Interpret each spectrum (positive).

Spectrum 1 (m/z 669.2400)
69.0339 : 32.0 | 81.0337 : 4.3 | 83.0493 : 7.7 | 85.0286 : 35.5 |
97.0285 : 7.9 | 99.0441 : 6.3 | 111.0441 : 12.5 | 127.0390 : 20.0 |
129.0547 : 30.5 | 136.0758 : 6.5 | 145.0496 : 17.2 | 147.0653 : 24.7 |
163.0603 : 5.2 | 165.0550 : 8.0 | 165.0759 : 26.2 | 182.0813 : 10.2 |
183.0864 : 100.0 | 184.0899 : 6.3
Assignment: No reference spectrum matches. Formula: undetermined. Low-mass fragments fit 85.0286 C4H5O2+, 69.0339 C4H5O+. RT 0.3 min.

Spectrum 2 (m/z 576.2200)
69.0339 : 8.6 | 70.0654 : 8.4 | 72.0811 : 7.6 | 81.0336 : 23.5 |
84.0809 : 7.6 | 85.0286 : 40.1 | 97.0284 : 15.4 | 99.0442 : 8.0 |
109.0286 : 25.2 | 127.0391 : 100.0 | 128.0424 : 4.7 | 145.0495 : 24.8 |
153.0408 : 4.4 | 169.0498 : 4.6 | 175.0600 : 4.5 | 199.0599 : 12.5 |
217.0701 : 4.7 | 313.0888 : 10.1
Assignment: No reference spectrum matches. Ranked ion formulas (unconfirmed): C30H35NNaO9+ (94% of fragment height). Low-mass fragments fit 85.0286 C4H5O2+, 84.0809 C5H10N+, 72.0811 C4H10N+, 70.0654 C4H8N+, 69.0339 C4H5O+. RT 0.5 min.

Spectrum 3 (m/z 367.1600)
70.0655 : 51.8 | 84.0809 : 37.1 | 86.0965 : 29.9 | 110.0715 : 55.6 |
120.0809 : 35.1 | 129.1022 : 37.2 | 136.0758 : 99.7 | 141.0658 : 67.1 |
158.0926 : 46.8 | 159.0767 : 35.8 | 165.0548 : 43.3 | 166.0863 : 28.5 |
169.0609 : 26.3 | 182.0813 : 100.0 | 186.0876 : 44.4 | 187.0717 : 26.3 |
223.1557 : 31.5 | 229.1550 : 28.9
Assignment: Likely formula C16H22N4O6 ([M+H]+, ion C16H23N4O6+). RT 0.6 min.
Assigned peaks: 70.0655 C4H8N+ | 84.0809 C5H10N+ | 86.0965 C5H12N+ | 110.0715 C5H8N3+ | 120.0809 C8H10N+ | 129.1022 C6H13N2O+ | 136.0758 C8H10NO+ | 141.0658 C6H9N2O2+ | 158.0926 C6H12N3O2+ | 159.0767 C6H11N2O3+ | 165.0548 C9H9O3+ | 166.0863 C9H12NO2+ | 169.0609 C7H9N2O3+ | 182.0813 C9H12NO3+ | 186.0876 C7H12N3O3+ | 187.0717 C7H11N2O4+ | 223.1557 C11H19N4O+

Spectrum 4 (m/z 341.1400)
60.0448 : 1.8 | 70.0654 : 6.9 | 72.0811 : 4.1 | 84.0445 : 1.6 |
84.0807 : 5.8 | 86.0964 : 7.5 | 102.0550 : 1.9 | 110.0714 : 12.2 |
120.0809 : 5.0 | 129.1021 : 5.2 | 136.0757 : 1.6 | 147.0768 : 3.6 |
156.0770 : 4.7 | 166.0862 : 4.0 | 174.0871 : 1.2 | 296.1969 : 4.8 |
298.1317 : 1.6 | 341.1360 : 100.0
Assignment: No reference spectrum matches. Ranked ion formulas (unconfirmed): C13H21N6O3S+ (91% of fragment height). Low-mass fragments fit 174.0871 C6H12N3O3+, 120.0809 C8H10N+, 102.0550 C4H8NO2+, 86.0964 C5H12N+, 84.0807 C5H10N+, 84.0445 C4H6NO+, 72.0811 C4H10N+, 70.0654 C4H8N+, 60.0448 C2H6NO+. RT 0.9 min.

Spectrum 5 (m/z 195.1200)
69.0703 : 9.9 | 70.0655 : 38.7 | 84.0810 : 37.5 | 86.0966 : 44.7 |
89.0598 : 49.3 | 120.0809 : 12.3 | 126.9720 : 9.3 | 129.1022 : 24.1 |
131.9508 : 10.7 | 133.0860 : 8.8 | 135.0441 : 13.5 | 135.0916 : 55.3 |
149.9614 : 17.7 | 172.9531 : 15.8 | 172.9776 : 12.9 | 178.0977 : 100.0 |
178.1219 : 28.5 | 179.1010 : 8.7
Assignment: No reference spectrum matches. Formula: undetermined. Low-mass fragments fit 86.0966 C5H12N+, 84.0810 C5H10N+, 70.0655 C4H8N+, 69.0703 C5H9+. RT 1.1 min.

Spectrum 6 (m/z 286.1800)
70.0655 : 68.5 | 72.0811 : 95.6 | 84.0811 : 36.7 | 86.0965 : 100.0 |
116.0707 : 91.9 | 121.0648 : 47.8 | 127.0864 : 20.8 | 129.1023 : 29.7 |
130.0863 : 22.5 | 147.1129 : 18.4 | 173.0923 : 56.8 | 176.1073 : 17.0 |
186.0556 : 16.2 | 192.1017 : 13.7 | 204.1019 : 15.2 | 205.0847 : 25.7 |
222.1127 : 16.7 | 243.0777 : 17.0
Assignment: Tentative composition C18H24NO2+. Another ion of the same compound would help confirm this. RT 1.2 min.
Assigned peaks: 70.0655 C4H8N+ | 72.0811 C4H10N+ | 84.0811 C5H10N+ | 86.0965 C5H12N+ | 116.0707 C5H10NO2+ | 121.0648 C8H9O+ | 130.0863 C6H12NO2+ | 176.1073 C11H14NO+ | 186.0556 C11H8NO2+ | 192.1017 C11H14NO2+ (C7H10 lost) | 204.1019 C12H14NO2+ (C6H10 lost)

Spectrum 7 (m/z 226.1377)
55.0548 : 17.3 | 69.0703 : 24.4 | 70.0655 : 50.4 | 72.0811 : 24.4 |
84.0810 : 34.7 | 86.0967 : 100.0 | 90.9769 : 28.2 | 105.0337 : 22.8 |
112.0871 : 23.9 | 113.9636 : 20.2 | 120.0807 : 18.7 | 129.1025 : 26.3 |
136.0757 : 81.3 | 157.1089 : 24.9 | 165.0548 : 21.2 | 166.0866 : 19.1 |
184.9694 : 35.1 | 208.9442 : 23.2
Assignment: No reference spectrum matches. Formula: undetermined. Low-mass fragments fit 120.0807 C8H10N+, 86.0967 C5H12N+, 84.0810 C5H10N+, 72.0811 C4H10N+, 70.0655 C4H8N+, 69.0703 C5H9+, 55.0548 C4H7+. RT 1.4 min.

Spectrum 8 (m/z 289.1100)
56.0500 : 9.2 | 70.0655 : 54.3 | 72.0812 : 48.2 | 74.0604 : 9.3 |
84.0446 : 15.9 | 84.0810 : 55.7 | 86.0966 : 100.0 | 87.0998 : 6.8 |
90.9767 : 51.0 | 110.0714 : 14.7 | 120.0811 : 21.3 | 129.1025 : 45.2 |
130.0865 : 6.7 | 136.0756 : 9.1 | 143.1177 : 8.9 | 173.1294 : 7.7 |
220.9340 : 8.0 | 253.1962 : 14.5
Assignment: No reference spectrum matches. Formula: undetermined. Low-mass fragments fit 120.0811 C8H10N+, 86.0966 C5H12N+, 84.0810 C5H10N+, 84.0446 C4H6NO+, 74.0604 C3H8NO+, 72.0812 C4H10N+, 70.0655 C4H8N+, 56.0500 C3H6N+. RT 1.4 min.

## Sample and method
Organism: Rattus norvegicus
Mass spectrometer: Q Exactive
Preparation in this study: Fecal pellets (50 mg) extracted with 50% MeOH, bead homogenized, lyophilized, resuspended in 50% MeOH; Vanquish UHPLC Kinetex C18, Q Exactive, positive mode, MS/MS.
Material: feces
Project: ONR RatStudy
Keywords: Sleep Deprivation
MassIVE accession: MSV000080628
